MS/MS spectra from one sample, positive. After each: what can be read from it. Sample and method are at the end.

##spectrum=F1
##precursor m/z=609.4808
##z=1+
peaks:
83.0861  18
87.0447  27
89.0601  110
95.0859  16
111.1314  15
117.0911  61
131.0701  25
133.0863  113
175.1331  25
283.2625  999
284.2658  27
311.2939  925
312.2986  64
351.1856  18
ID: Fragments with one fitting formula: 89.0601 C4H9O2+. No confident formula. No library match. Retention time: 10.1 min.

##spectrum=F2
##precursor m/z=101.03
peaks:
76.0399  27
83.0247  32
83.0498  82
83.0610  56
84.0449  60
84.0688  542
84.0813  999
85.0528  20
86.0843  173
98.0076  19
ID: No confident formula. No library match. Retention time: 10.2 min.

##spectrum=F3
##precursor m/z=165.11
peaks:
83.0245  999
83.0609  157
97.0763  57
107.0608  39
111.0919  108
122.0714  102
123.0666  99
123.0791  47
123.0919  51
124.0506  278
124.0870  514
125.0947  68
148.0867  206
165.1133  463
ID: Fragments with one fitting formula: 111.0919 C6H11N2+, 97.0763 C5H9N2+, 83.0609 C4H7N2+. No confident formula. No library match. Retention time: 10.2 min.

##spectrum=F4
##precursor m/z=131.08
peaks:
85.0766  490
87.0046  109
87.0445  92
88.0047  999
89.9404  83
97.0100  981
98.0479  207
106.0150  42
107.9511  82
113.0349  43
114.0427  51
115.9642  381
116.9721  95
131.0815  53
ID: Fragments with one fitting formula: 87.0445 C4H7O2+. No confident formula. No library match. Retention time: 10.2 min.

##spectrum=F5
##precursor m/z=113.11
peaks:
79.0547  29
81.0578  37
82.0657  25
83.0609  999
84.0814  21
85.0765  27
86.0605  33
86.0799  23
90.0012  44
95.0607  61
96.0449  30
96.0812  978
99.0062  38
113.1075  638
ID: No confident formula. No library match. Retention time: 10.3 min.

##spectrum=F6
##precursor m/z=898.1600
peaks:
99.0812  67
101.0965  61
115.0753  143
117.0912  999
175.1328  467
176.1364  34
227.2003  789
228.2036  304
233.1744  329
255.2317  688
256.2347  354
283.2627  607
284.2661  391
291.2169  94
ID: Fragments with one fitting formula: 101.0965 C6H13O+, 99.0812 C6H11O+. No confident formula. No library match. Retention time: 10.3 min.

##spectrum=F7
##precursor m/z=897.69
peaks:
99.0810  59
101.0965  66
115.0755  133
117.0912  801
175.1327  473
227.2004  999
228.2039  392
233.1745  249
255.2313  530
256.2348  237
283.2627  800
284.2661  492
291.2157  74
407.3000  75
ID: Fragments with one fitting formula: 101.0965 C6H13O+, 99.0810 C6H11O+. No confident formula. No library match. Retention time: 10.3 min.

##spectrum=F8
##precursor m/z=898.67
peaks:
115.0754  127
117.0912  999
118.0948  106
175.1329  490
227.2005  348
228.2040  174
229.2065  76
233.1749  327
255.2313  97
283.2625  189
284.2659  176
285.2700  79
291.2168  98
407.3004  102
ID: No confident formula. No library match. Retention time: 10.3 min.

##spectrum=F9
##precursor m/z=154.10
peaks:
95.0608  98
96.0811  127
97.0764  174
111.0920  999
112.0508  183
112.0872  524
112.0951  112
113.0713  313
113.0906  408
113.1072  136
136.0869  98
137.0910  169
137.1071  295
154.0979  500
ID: No confident formula. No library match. Retention time: 10.4 min.

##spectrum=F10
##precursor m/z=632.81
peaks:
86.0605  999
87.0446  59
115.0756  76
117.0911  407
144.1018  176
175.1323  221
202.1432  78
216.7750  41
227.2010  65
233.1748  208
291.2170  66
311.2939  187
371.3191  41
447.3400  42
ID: Fragments with one fitting formula: 87.0446 C4H7O2+, 86.0605 C4H8NO+. No confident formula. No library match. Retention time: 10.4 min.

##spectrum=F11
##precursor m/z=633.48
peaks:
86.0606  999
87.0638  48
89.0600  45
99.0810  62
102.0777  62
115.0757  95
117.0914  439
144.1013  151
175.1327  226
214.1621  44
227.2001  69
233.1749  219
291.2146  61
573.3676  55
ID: Fragments with one fitting formula: 117.0914 C6H13O2+, 115.0757 C6H11O2+, 99.0810 C6H11O+, 86.0606 C4H8NO+. No confident formula. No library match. Retention time: 10.4 min.

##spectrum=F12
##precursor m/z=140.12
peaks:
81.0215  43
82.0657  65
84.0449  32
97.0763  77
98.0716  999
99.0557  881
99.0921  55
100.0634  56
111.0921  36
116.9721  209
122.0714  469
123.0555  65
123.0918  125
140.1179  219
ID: Fragments with one fitting formula: 123.0918 C7H11N2+, 99.0921 C5H11N2+, 97.0763 C5H9N2+, 82.0657 C5H8N+. No confident formula. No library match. Retention time: 10.5 min.

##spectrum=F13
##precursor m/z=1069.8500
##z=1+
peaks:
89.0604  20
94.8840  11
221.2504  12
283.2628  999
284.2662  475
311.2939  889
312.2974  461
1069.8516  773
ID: [M+NH4]+ of C58H114O15; a weak lead is CCCCCCCCCCCCCCCCCC(=O)OCCOCCOCCOCCOCCOCCOCCOCCOCCOCCOCCOCCOC(=O)CCCCCCCCCCCCCCC or something close to it. What was isolated is the M+1 isotope of that ion. Confidence 0.65. Retention time: 10.5 min.

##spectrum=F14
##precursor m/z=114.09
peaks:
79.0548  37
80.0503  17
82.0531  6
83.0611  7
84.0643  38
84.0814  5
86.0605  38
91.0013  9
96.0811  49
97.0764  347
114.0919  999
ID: Fragments with one fitting formula: 96.0811 C6H10N+, 86.0605 C4H8NO+. No confident formula. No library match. Retention time: 10.5 min.

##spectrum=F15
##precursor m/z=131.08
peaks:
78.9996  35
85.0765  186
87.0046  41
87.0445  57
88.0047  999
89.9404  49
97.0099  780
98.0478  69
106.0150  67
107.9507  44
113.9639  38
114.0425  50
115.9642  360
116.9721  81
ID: Fragments with one fitting formula: 87.0445 C4H7O2+. No confident formula. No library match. Retention time: 10.6 min.

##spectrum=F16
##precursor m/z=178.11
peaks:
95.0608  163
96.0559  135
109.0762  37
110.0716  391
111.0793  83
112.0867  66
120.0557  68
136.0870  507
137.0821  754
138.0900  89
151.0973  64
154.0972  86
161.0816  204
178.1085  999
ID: Fragments with one fitting formula: 95.0608 C5H7N2+. No confident formula. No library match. Retention time: 10.6 min.

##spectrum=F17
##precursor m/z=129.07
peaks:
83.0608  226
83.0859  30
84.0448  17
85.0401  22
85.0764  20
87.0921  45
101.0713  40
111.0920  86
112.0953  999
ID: No confident formula. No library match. Retention time: 10.7 min.

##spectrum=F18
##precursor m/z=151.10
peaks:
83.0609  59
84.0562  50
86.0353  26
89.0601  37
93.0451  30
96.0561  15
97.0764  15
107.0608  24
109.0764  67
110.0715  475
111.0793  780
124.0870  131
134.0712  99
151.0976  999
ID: Fragments with one fitting formula: 109.0764 C6H9N2+, 83.0609 C4H7N2+. No confident formula. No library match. Retention time: 10.7 min.

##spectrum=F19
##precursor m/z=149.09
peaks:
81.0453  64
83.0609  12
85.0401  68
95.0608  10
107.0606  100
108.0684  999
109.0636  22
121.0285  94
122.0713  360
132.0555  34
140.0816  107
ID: Tentative composition C8H10N3+. What was isolated is the M+1 isotope of that ion. Confidence 0.68. Retention time: 10.7 min.

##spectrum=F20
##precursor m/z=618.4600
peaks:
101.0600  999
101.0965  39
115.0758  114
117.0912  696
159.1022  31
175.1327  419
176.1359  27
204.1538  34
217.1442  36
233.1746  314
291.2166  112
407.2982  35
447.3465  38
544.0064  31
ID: Fragments with one fitting formula: 115.0758 C6H11O2+, 101.0600 C5H9O2+. No confident formula. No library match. Retention time: 10.8 min.

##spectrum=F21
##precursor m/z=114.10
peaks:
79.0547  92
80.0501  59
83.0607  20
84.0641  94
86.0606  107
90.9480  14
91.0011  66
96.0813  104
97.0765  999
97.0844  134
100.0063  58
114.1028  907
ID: No confident formula. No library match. Retention time: 10.8 min.

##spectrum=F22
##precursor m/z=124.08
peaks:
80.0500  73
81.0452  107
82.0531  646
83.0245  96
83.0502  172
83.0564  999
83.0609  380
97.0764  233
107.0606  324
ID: No confident formula. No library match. Retention time: 10.8 min.

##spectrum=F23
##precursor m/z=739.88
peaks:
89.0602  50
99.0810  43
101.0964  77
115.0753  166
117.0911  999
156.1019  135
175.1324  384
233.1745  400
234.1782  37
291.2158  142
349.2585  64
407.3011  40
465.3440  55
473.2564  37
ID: Fragments with one fitting formula: 101.0964 C6H13O+, 89.0602 C4H9O2+. No confident formula. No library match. Retention time: 10.8 min.

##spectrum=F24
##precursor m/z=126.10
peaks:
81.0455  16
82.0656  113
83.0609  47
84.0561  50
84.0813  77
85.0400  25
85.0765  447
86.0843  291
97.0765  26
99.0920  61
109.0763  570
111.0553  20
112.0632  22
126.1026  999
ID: No confident formula. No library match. Retention time: 10.8 min.

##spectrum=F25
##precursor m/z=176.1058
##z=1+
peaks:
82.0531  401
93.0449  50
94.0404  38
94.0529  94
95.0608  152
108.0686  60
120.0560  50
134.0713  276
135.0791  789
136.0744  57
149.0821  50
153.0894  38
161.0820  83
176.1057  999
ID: No confident formula. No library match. Retention time: 10.9 min.

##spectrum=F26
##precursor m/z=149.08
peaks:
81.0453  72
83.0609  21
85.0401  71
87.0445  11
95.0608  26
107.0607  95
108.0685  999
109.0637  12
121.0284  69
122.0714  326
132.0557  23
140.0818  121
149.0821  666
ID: Fragments with one fitting formula: 81.0453 C4H5N2+. No confident formula. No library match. Retention time: 10.9 min.

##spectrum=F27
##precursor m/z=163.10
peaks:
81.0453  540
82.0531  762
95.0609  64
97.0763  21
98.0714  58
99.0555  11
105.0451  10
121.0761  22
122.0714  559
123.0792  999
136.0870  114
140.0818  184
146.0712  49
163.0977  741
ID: The ion at 82.0531 would be the monomer if this is a proton-bound dimer. Fragments with one fitting formula: 95.0609 C5H7N2+, 81.0453 C4H5N2+. No confident formula. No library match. Retention time: 11.0 min.

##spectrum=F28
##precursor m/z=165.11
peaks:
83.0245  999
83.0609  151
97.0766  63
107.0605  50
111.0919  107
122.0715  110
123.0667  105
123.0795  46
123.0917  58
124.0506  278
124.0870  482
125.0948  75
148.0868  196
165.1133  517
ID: Fragments with one fitting formula: 111.0919 C6H11N2+, 97.0766 C5H9N2+, 83.0609 C4H7N2+. No confident formula. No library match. Retention time: 11.0 min.

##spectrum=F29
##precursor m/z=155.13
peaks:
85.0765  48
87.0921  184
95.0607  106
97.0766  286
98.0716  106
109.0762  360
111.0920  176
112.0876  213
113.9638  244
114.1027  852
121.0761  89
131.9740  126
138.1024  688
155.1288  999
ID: Fragments with one fitting formula: 111.0920 C6H11N2+, 109.0762 C6H9N2+, 97.0766 C5H9N2+, 95.0607 C5H7N2+, 87.0921 C4H11N2+, 85.0765 C4H9N2+. No confident formula. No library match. Retention time: 11.0 min.

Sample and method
Source: Homo sapiens
Acquired on: Q Exactive
Study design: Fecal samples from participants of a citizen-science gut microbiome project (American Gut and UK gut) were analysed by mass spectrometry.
Method: Q Exactive
Material: feces
Study: AMG SeedGrant
Keywords: fecal, American gut, uk gut
